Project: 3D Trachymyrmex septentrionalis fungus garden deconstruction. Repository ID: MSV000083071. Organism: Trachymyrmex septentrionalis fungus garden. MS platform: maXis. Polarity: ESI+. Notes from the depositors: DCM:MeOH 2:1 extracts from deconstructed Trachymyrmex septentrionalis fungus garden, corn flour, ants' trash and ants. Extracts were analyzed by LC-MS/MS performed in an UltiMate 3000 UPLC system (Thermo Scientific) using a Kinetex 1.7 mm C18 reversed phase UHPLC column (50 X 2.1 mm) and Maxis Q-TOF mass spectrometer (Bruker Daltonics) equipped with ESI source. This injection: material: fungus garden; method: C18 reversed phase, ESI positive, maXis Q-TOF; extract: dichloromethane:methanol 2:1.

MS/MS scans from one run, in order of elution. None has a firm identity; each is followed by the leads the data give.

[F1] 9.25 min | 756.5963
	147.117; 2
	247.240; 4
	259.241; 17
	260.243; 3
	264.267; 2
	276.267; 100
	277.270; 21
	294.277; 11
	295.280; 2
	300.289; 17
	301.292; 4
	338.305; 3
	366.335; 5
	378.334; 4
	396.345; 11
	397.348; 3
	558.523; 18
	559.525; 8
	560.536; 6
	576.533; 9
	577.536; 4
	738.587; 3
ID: Best ion formula, uncertain: C43H82NO9+. Another ion of the same compound would help confirm this.

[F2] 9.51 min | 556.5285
	125.087; 3
	135.122; 4
	181.159; 5 = C12H21O+
	219.173; 5
	252.268; 22
	253.269; 8
	256.262; 10
	264.268; 100 = C18H34N+
	265.248; 5
	265.272; 14
	267.276; 4
	282.279; 52 = C18H36NO+
	283.283; 10
	300.288; 25
	301.280; 3
	318.300; 8 = C18H40NO3+
	520.510; 11 = C34H66NO2+ (loss of 2 H2O)
	535.588; 3
	538.510; 14
	539.530; 5
	553.617; 6
	554.562; 4
ID: A weak lead: Cer 34:0;O3, C34H69NO4, [M+H]+. A better scan would help confirm this.

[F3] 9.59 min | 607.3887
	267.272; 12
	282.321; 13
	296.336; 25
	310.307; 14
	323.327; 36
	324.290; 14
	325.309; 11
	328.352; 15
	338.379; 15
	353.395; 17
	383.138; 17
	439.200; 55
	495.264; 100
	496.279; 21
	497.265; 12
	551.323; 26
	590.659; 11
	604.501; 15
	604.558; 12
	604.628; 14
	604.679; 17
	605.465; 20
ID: Best ion formula, uncertain: C38H56O4P+. A better scan would help confirm this.

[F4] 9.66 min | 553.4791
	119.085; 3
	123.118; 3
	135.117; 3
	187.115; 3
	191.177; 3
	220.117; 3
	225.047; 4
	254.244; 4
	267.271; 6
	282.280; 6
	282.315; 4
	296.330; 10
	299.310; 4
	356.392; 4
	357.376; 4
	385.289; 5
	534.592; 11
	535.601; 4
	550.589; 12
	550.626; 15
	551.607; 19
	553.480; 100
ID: Fragments with one fitting formula: 135.117 C10H15+, 123.118 C9H15+. No confident formula. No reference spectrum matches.

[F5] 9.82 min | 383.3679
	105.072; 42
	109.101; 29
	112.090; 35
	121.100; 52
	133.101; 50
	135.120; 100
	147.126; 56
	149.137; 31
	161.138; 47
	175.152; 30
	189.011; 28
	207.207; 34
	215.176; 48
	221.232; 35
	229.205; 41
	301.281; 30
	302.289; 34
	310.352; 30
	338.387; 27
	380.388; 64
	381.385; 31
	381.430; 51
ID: Best ion formula, uncertain: C28H47+. A better scan would help confirm this.

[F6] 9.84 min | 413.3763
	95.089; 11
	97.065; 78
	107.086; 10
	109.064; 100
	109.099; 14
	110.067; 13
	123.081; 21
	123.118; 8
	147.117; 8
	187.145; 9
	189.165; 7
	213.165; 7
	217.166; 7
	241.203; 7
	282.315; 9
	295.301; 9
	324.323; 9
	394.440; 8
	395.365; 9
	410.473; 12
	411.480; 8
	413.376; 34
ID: C29H49O+; most likely C29H48O as [M+H]+. No structure assigned.

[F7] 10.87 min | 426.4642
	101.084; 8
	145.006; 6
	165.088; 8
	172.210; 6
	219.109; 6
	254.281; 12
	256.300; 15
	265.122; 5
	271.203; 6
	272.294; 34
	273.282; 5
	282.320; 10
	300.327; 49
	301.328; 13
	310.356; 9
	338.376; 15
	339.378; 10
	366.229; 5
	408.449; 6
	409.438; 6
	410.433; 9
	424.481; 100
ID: Best ion formula, uncertain: C28H60NO+. A better scan would help confirm this.

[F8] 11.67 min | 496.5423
	109.081; 4
	189.077; 4
	207.100; 4
	214.054; 5
	226.914; 4
	241.075; 4
	253.044; 5
	282.316; 12 = C19H40N+
	296.322; 5
	300.327; 100 = C19H42NO+ (loss of C14H28)
	301.329; 19
	302.334; 5
	338.279; 4
	338.383; 6
	440.235; 4
	491.913; 4
	494.551; 11
	496.539; 6
ID: Best ion formula, uncertain: C33H70NO+. A better scan would help confirm this.

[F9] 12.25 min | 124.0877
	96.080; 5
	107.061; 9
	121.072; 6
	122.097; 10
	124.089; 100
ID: Ion formula C6H10N3+; adduct and structure open. A better scan would help confirm this.

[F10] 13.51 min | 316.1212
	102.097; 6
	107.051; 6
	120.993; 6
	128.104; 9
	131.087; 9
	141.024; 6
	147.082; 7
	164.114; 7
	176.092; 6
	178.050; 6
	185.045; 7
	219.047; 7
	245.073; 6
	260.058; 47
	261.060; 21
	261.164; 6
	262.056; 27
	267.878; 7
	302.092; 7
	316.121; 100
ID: Ion formula C17H19ClN3O+; adduct and structure open.
